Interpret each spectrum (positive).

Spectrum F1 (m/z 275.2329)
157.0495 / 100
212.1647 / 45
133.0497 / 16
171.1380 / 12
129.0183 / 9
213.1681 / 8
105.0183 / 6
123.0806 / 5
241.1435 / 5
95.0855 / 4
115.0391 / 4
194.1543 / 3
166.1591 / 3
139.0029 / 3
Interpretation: By mass alone: 171.1380 C10H19O2+. RT 3.5 min.

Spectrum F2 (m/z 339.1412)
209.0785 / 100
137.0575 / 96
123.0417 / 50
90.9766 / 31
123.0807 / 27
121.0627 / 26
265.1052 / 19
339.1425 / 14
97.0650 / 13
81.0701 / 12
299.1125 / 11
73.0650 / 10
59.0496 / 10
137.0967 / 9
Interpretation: C15H24NaO7+; most likely C15H24O7 as [M+Na]+. No structure assigned. Estimated probability 0.77. RT 3.6 min.
Fragment ions: m/z 339.1425 C15H24NaO7+ (precursor) | m/z 265.1052 C12H18NaO5+ loss of C3H6O2 | m/z 209.0785 C9H14NaO4+ loss of C6H10O3 | m/z 137.0967 C9H13O+ | m/z 137.0575 C6H10NaO2+ | m/z 123.0807 C8H11O+ | m/z 123.0417 C5H8NaO2+ | m/z 121.0627 C6H10NaO+ | m/z 97.0650 C6H9O+ | m/z 81.0701 C6H9+ | m/z 73.0650 C4H9O+ | m/z 59.0496 C3H7O+

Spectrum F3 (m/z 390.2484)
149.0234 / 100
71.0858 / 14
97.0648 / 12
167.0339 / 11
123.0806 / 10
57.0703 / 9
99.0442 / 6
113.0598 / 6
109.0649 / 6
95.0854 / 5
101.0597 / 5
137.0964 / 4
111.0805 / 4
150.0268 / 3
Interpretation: Best ion formula, uncertain: C19H36NO7+. This spectrum alone may not be enough to confirm it. Estimated probability 0.59. RT 3.7 min.
Fragment ions: m/z 167.0339 C8H7O4+ | m/z 149.0234 C8H5O3+ | m/z 123.0806 C8H11O+ | m/z 113.0598 C6H9O2+ | m/z 109.0649 C7H9O+ | m/z 101.0597 C5H9O2+ | m/z 99.0442 C5H7O2+ | m/z 97.0648 C6H9O+ | m/z 95.0854 C7H11+ | m/z 71.0858 C5H11+ | m/z 57.0703 C4H9+

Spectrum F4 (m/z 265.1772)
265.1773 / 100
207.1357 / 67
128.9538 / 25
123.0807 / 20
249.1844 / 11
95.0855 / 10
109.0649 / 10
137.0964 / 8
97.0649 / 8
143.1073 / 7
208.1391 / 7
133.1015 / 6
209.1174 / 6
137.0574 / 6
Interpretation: Best ion formula, uncertain: C14H26NaO3+. This spectrum alone may not be enough to confirm it. Estimated probability 0.59. RT 3.7 min.
Fragment ions: m/z 265.1773 C14H26NaO3+ (precursor) | m/z 207.1357 C11H20NaO2+ loss of C3H6O | m/z 143.1073 C8H15O2+ loss of C6H11NaO | m/z 137.0964 C9H13O+ loss of C5H13NaO2 | m/z 137.0574 C6H10NaO2+ loss of C8H16O | m/z 133.1015 C10H13+ loss of C4H13NaO3 | m/z 123.0807 C8H11O+ loss of C6H15NaO2 | m/z 109.0649 C7H9O+ loss of C7H17NaO2 | m/z 97.0649 C6H9O+ loss of C8H17NaO2 | m/z 95.0855 C7H11+ loss of C7H15NaO3

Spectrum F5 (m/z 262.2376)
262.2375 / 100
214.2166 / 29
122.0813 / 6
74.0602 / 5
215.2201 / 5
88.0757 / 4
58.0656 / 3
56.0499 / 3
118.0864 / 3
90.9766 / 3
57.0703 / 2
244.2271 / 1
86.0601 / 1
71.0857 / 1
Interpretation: [M+H]+ of C14H31NO3; a weak lead is N,N-bis(2-hydroxyethyl)decan-1-amine oxide, CCCCCCCCCC[N+]([O-])(CCO)CCO or something close to it. Estimated probability 0.61. RT 3.7 min.
Fragment ions: m/z 262.2375 C14H32NO3+ (precursor) | m/z 244.2271 C14H30NO2+ loss of H2O | m/z 214.2166 C13H28NO+ loss of CH4O2 | m/z 122.0813 C4H12NO3+ loss of C10H20 | m/z 118.0864 C5H12NO2+ loss of C9H20O | m/z 88.0757 C4H10NO+ loss of C10H22O2 | m/z 86.0601 C4H8NO+ loss of C10H24O2 | m/z 74.0602 C3H8NO+ loss of C11H24O2 | m/z 71.0857 C5H11+ loss of C9H21NO3 | m/z 58.0656 C3H8N+ | m/z 57.0703 C4H9+ | m/z 56.0499 C3H6N+
Possible structures for C14H31NO3 [M+H]+ (probability): N,N-bis(2-hydroxyethyl)decan-1-amine oxide, CCCCCCCCCC[N+]([O-])(CCO)CCO, p=61% | other, p=39%

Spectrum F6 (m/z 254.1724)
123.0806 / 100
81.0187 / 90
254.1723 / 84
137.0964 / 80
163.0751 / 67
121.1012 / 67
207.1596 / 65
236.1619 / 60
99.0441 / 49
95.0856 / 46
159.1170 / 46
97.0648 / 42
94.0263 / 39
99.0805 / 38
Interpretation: C12H25NNaO3+; most likely C12H25NO3 as [M+Na]+. No structure assigned. This ion alone may not settle the call. Estimated probability 0.75. RT 3.8 min.
Fragment ions: m/z 254.1723 C12H25NNaO3+ (precursor) | m/z 236.1619 C12H23NNaO2+ loss of H2O | m/z 159.1170 C12H15+ loss of H10NNaO3 | m/z 137.0964 C9H13O+ loss of C3H12NNaO2 | m/z 123.0806 C8H11O+ loss of C4H14NNaO2 | m/z 121.1012 C9H13+ loss of C3H12NNaO3 | m/z 99.0805 C6H11O+ loss of C6H14NNaO2 | m/z 99.0441 C5H7O2+ loss of C7H18NNaO | m/z 97.0648 C6H9O+ loss of C6H16NNaO2 | m/z 95.0856 C7H11+ loss of C5H14NNaO3 | m/z 94.0263 C3H5NNaO+ loss of C9H20O2

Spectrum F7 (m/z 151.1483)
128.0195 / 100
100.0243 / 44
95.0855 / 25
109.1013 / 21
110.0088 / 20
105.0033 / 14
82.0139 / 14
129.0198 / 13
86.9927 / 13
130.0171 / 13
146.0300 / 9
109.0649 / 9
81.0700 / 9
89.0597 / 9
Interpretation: Best ion formula, uncertain: C11H19+. Some main peaks are unassigned, so the spectrum may be mixed. RT 3.9 min.

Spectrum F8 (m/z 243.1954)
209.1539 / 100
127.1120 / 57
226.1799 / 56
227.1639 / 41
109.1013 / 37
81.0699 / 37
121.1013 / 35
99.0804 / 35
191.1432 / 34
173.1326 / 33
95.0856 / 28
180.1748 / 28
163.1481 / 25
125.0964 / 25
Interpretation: C14H27O3+; most likely C14H26O3 as [M+H]+. No structure assigned. Estimated probability 0.87. RT 4.1 min.
Fragment ions: m/z 227.1639 C13H23O3+ loss of CH4 | m/z 209.1539 C13H21O2+ loss of CH6O | m/z 191.1432 C13H19O+ loss of CH8O2 | m/z 173.1326 C13H17+ loss of CH10O3 | m/z 163.1481 C12H19+ loss of C2H8O3 | m/z 127.1120 C8H15O+ loss of C6H12O2 | m/z 125.0964 C8H13O+ loss of C6H14O2 | m/z 121.1013 C9H13+ loss of C5H14O3 | m/z 109.1013 C8H13+ loss of C6H14O3 | m/z 99.0804 C6H11O+ loss of C8H16O2 | m/z 95.0856 C7H11+ loss of C7H16O3 | m/z 81.0699 C6H9+ loss of C8H18O3

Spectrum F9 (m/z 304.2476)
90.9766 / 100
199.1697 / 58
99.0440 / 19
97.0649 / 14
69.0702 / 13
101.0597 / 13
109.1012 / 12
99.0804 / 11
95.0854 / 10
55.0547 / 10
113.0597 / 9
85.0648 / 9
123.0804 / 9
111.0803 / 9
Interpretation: Best ion formula, uncertain: C16H34NO4+. This ion alone may not settle the call. Estimated probability 0.84. RT 4.2 min.
Fragment ions: m/z 199.1697 C12H23O2+ loss of C4H11NO2 | m/z 123.0804 C8H11O+ loss of C8H23NO3 | m/z 113.0597 C6H9O2+ loss of C10H25NO2 | m/z 111.0803 C7H11O+ loss of C9H23NO3 | m/z 109.1012 C8H13+ loss of C8H21NO4 | m/z 101.0597 C5H9O2+ | m/z 99.0804 C6H11O+ | m/z 99.0440 C5H7O2+ | m/z 97.0649 C6H9O+ | m/z 95.0854 C7H11+ | m/z 85.0648 C5H9O+ | m/z 69.0702 C5H9+ | m/z 55.0547 C4H7+

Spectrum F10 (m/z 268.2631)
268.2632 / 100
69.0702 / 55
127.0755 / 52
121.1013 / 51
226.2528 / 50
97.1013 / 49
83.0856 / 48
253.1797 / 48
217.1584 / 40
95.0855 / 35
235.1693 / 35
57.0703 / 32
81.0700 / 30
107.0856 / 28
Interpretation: The ion is C17H34NO+. A better scan would help confirm this. Estimated probability 0.97. RT 4.4 min.
Fragment ions: m/z 268.2632 C17H34NO+ (precursor) | m/z 226.2528 C15H32N+ loss of C2H2O | m/z 121.1013 C9H13+ loss of C8H21NO | m/z 107.0856 C8H11+ loss of C9H23NO | m/z 97.1013 C7H13+ loss of C10H21NO | m/z 95.0855 C7H11+ loss of C10H23NO | m/z 83.0856 C6H11+ loss of C11H23NO | m/z 81.0700 C6H9+ loss of C11H25NO | m/z 69.0702 C5H9+ loss of C12H25NO | m/z 57.0703 C4H9+
Possible structures for C17H33NO [M+H]+ (probability): N-[(E)-pentadec-2-enyl]acetamide, CCCCCCCCCCCCC=CCNC(C)=O, p=11% | other, p=89%

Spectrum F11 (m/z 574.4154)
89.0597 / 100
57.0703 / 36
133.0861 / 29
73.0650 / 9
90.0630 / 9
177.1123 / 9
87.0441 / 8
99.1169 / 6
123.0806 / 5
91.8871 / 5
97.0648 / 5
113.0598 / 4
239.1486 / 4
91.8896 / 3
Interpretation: Tentatively CCCCCCCOCCOCCOCCOCCOCCOCCOCCOCCOCCOCCO (C27H56O11, [M+NH4]+). Class: Organooxygen compounds. Estimated probability 0.62. RT 4.5 min.
Fragment ions: m/z 177.1123 C8H17O4+ | m/z 133.0861 C6H13O3+ | m/z 123.0806 C8H11O+ | m/z 113.0598 C6H9O2+ | m/z 99.1169 C7H15+ | m/z 97.0648 C6H9O+ | m/z 89.0597 C4H9O2+ | m/z 87.0441 C4H7O2+ | m/z 73.0650 C4H9O+ | m/z 57.0703 C4H9+
Possible structures for C27H56O11 [M+NH4]+ (probability): CCCCCCCOCCOCCOCCOCCOCCOCCOCCOCCOCCOCCO, p=62% | other, p=38%

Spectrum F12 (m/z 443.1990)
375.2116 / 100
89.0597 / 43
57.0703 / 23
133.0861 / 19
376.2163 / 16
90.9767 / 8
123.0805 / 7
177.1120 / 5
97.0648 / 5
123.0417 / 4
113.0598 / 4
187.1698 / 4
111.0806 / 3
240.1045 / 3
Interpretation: By mass alone: 133.0861 C6H13O3+, 123.0805 C8H11O+, 89.0597 C4H9O2+, 57.0703 C4H9+. RT 4.5 min.

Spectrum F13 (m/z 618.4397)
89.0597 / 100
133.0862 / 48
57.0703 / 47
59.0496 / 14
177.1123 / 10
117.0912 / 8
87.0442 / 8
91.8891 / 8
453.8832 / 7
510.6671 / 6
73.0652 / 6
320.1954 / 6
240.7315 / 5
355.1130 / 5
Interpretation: Tentatively CCCCCCCOCCOCCOCCOCCOCCOCCOCCOCCOCCOCCOCCO (C29H60O12, [M+NH4]+). Estimated probability 0.61. RT 4.5 min.
Fragment ions: m/z 177.1123 C8H17O4+ | m/z 133.0862 C6H13O3+ | m/z 117.0912 C6H13O2+ | m/z 89.0597 C4H9O2+ | m/z 87.0442 C4H7O2+ | m/z 73.0652 C4H9O+ | m/z 59.0496 C3H7O+ | m/z 57.0703 C4H9+
Possible structures for C29H60O12 [M+NH4]+ (probability): CCCCCCCOCCOCCOCCOCCOCCOCCOCCOCCOCCOCCOCCO, p=61% | other, p=39%

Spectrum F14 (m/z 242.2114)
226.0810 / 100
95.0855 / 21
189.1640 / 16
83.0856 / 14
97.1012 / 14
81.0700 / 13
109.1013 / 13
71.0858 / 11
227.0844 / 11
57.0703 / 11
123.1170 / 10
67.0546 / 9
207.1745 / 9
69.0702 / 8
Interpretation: The ion is C14H28NO2+. Estimated probability 0.99. RT 4.5 min.
Fragment ions: m/z 207.1745 C14H23O+ loss of H2O + NH3 | m/z 189.1640 C14H21+ loss of 2 H2O + NH3 | m/z 123.1170 C9H15+ loss of C5H13NO2 | m/z 109.1013 C8H13+ loss of C6H15NO2 | m/z 97.1012 C7H13+ loss of C7H15NO2 | m/z 95.0855 C7H11+ loss of C7H17NO2 | m/z 83.0856 C6H11+ loss of C8H17NO2 | m/z 81.0700 C6H9+ loss of C8H19NO2 | m/z 71.0858 C5H11+ loss of C9H17NO2 | m/z 69.0702 C5H9+ loss of C9H19NO2 | m/z 67.0546 C5H7+ loss of C9H21NO2 | m/z 57.0703 C4H9+ loss of C10H19NO2

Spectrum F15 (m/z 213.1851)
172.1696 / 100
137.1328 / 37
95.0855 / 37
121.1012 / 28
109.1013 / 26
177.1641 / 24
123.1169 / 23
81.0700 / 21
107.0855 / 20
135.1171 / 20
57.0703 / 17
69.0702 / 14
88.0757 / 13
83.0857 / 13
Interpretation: C13H25O2+; most likely C13H24O2 as [M+H]+. No structure assigned. Estimated probability 0.98. RT 4.5 min.
Fragment ions: m/z 177.1641 C13H21+ loss of 2 H2O | m/z 137.1328 C10H17+ loss of C3H8O2 | m/z 135.1171 C10H15+ loss of C3H10O2 | m/z 123.1169 C9H15+ loss of C4H10O2 | m/z 109.1013 C8H13+ loss of C5H12O2 | m/z 107.0855 C8H11+ loss of C5H14O2 | m/z 95.0855 C7H11+ loss of C6H14O2 | m/z 83.0857 C6H11+ loss of C7H14O2 | m/z 81.0700 C6H9+ loss of C7H16O2 | m/z 69.0702 C5H9+ loss of C8H16O2 | m/z 57.0703 C4H9+ loss of C9H16O2

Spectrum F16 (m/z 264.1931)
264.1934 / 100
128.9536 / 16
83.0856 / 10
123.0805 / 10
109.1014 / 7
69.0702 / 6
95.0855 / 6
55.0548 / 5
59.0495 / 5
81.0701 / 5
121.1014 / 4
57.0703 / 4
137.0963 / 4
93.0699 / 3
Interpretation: The ion is C14H27NNaO2+. This ion alone may not settle the call. Estimated probability 0.97. RT 4.5 min.
Fragment ions: m/z 264.1934 C14H27NNaO2+ (precursor) | m/z 137.0963 C9H13O+ loss of C5H14NNaO | m/z 123.0805 C8H11O+ loss of C6H16NNaO | m/z 121.1014 C9H13+ loss of C5H14NNaO2 | m/z 109.1014 C8H13+ loss of C6H14NNaO2 | m/z 95.0855 C7H11+ loss of C7H16NNaO2 | m/z 93.0699 C7H9+ loss of C7H18NNaO2 | m/z 83.0856 C6H11+ loss of C8H16NNaO2 | m/z 81.0701 C6H9+ loss of C8H18NNaO2 | m/z 69.0702 C5H9+ loss of C9H18NNaO2 | m/z 59.0495 C3H7O+ | m/z 57.0703 C4H9+ | m/z 55.0548 C4H7+

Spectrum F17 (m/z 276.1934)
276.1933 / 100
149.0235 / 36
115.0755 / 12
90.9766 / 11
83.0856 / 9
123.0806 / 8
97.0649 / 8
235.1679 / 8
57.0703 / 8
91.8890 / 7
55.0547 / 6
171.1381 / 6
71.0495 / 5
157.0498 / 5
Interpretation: By mass alone: 171.1381 C10H19O2+, 123.0806 C8H11O+, 115.0755 C6H11O2+, 97.0649 C6H9O+, 83.0856 C6H11+, 71.0495 C4H7O+, 57.0703 C4H9+, 55.0547 C4H7+. RT 4.5 min.

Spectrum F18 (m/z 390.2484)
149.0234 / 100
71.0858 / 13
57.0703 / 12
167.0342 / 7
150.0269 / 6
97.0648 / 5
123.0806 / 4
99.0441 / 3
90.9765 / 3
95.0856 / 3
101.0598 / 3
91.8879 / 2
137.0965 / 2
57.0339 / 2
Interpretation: By mass alone: 71.0858 C5H11+, 57.0703 C4H9+. RT 4.6 min.

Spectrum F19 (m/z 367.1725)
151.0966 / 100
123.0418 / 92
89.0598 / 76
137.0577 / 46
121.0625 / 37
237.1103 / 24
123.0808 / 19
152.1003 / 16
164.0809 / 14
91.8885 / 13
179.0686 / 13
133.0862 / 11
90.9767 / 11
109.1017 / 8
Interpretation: C17H28NaO7+; most likely C17H28O7 as [M+Na]+. No structure assigned. Estimated probability 0.76. RT 4.6 min.
Fragment ions: m/z 237.1103 C11H18NaO4+ loss of C6H10O3 | m/z 179.0686 C8H12NaO3+ loss of C9H16O4 | m/z 151.0966 C6H15O4+ | m/z 137.0577 C6H10NaO2+ | m/z 133.0862 C6H13O3+ | m/z 123.0808 C8H11O+ | m/z 123.0418 C5H8NaO2+ | m/z 121.0625 C6H10NaO+ | m/z 109.1017 C8H13+ | m/z 89.0598 C4H9O2+

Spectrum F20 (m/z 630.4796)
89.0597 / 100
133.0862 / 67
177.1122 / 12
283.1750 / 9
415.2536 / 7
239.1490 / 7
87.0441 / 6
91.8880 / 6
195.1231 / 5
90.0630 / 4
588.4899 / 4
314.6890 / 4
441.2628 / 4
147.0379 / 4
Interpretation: C31H68NO11+; most likely C31H64O11 as [M+NH4]+. No structure assigned. Estimated probability 0.80. RT 4.7 min.
Fragment ions: m/z 415.2536 C18H39O10+ | m/z 283.1750 C12H27O7+ | m/z 239.1490 C10H23O6+ | m/z 195.1231 C8H19O5+ | m/z 177.1122 C8H17O4+ | m/z 133.0862 C6H13O3+ | m/z 89.0597 C4H9O2+ | m/z 87.0441 C4H7O2+
Possible structures for C31H64O11 [M+NH4]+ (probability): CCCCCCCCCCCOCCOCCOCCOCCOCCOCCOCCOCCOCCOCCO, p=35% | CCCCCC(CCCCC)OCCOCCOCCOCCOCCOCCOCCOCCOCCOCCO, p=7% | other, p=58%

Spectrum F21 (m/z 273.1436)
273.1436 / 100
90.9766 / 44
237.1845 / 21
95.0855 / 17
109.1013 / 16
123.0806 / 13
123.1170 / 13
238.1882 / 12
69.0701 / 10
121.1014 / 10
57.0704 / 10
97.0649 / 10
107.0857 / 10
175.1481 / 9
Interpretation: By mass alone: 123.0806 C8H11O+, 121.1014 C9H13+, 109.1013 C8H13+, 107.0857 C8H11+, 97.0649 C6H9O+, 95.0855 C7H11+, 69.0701 C5H9+, 57.0704 C4H9+. RT 4.7 min.

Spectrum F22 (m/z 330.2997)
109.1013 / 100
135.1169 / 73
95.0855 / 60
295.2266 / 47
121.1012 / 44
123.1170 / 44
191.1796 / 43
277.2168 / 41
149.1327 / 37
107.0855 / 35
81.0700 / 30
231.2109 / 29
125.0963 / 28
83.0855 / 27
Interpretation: By mass alone: 125.0963 C8H13O+, 123.1170 C9H15+, 121.1012 C9H13+, 109.1013 C8H13+, 107.0855 C8H11+, 95.0855 C7H11+, 83.0855 C6H11+, 81.0700 C6H9+. Tentative formulas, best first: C19H40NO3+, score 0.47. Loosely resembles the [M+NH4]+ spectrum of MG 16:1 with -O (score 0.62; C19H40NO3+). RT 4.8 min.

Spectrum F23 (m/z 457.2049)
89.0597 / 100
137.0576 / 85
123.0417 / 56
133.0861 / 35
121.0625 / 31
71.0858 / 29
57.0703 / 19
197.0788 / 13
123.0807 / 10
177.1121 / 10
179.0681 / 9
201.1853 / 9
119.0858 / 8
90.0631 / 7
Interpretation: By mass alone: 133.0861 C6H13O3+, 123.0807 C8H11O+, 119.0858 C9H11+, 89.0597 C4H9O2+, 71.0858 C5H11+, 57.0703 C4H9+. Tentative formulas, best first: C20H34NaO10+, score 0.35. RT 4.8 min.

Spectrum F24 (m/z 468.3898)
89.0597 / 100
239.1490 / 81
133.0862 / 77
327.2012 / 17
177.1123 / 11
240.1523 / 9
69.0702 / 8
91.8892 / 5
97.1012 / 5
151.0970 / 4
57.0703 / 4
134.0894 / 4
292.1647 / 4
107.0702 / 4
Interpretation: [M+NH4]+ of C24H50O7; a weak lead is Hexaethylene glycol monododecyl ether, CCCCCCCCCCCCOCCOCCOCCOCCOCCOCCO or something close to it. Estimated probability 0.52. RT 5.0 min.
Fragment ions: m/z 239.1490 C10H23O6+ | m/z 151.0970 C6H15O4+ | m/z 97.1012 C7H13+ | m/z 69.0702 C5H9+ | m/z 57.0703 C4H9+
Possible structures for C24H50O7 [M+NH4]+ (probability): OCCCCCCCCCCCCCCOCCOCCOCCOCCOCCO (in silico), p=8% | CCCCCCCCCCCCC(O)COCCOCCOCCOCCOCCO, p=6% | Hexaethylene glycol monododecyl ether, CCCCCCCCCCCCOCCOCCOCCOCCOCCOCCO, p=4% | other, p=82%

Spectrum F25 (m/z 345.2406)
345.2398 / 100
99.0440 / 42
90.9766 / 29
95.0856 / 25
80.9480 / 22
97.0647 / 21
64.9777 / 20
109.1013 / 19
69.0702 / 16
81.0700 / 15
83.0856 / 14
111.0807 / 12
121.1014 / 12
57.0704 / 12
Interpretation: By mass alone: 121.1014 C9H13+, 111.0807 C7H11O+, 109.1013 C8H13+, 99.0440 C5H7O2+, 97.0647 C6H9O+, 95.0856 C7H11+, 83.0856 C6H11+, 81.0700 C6H9+, 69.0702 C5H9+, 57.0704 C4H9+. RT 5.0 min.

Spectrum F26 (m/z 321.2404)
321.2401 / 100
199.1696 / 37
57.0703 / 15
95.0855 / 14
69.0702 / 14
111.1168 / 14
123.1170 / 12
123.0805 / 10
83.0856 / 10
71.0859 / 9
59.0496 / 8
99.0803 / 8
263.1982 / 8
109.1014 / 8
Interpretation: C18H34NaO3+; most likely C18H34O3 as [M+Na]+. No structure assigned. A better scan would help confirm this. Estimated probability 0.72. RT 5.2 min.
Fragment ions: m/z 321.2401 C18H34NaO3+ (precursor) | m/z 263.1982 C15H28NaO2+ loss of C3H6O | m/z 199.1696 C12H23O2+ loss of C6H11NaO | m/z 123.1170 C9H15+ loss of C9H19NaO3 | m/z 123.0805 C8H11O+ loss of C10H23NaO2 | m/z 111.1168 C8H15+ | m/z 109.1014 C8H13+ | m/z 99.0803 C6H11O+ | m/z 95.0855 C7H11+ | m/z 83.0856 C6H11+ | m/z 71.0859 C5H11+ | m/z 69.0702 C5H9+ | m/z 59.0496 C3H7O+ | m/z 57.0703 C4H9+

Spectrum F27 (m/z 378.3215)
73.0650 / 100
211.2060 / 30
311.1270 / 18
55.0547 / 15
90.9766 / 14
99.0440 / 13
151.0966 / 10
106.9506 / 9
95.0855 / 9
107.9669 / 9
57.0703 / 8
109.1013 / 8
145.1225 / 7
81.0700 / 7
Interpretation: C20H44NO5+; most likely C20H40O5 as [M+NH4]+. No structure assigned. Estimated probability 0.85. RT 5.2 min.
Fragment ions: m/z 151.0966 C6H15O4+ | m/z 145.1225 C8H17O2+ | m/z 109.1013 C8H13+ | m/z 99.0440 C5H7O2+ | m/z 95.0855 C7H11+ | m/z 81.0700 C6H9+ | m/z 73.0650 C4H9O+ | m/z 57.0703 C4H9+ | m/z 55.0547 C4H7+

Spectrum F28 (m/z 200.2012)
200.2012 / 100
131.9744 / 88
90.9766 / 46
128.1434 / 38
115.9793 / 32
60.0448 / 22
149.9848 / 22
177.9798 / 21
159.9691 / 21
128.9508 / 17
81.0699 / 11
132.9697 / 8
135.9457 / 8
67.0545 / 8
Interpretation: The ion is C12H26NO+. A better scan would help confirm this. Some main peaks are unassigned, so the spectrum may be mixed. RT 5.4 min.

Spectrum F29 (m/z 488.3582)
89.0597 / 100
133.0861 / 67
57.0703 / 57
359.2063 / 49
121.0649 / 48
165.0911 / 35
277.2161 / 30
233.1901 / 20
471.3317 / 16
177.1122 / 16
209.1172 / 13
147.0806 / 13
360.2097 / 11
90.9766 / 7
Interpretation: Likely CC(C)(C)CC(C)(C)c1ccc(OCCOCCOCCOCCOCCOCCO)cc1 (C26H46O7, [M+NH4]+). Estimated probability 0.77. RT 5.5 min.
Fragment ions: m/z 471.3317 C26H47O7+ loss of NH3 | m/z 359.2063 C18H31O7+ loss of C8H19N | m/z 233.1901 C16H25O+ | m/z 209.1172 C12H17O3+ | m/z 165.0911 C10H13O2+ | m/z 147.0806 C10H11O+ | m/z 121.0649 C8H9O+ | m/z 57.0703 C4H9+
Possible structures for C26H46O7 [M+NH4]+ (probability): CC(C)(C)CC(C)(C)c1ccc(OCCOCCOCCOCCOCCOCCO)cc1, p=77% | other, p=23%

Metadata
This injection: blank or medium control
Accession: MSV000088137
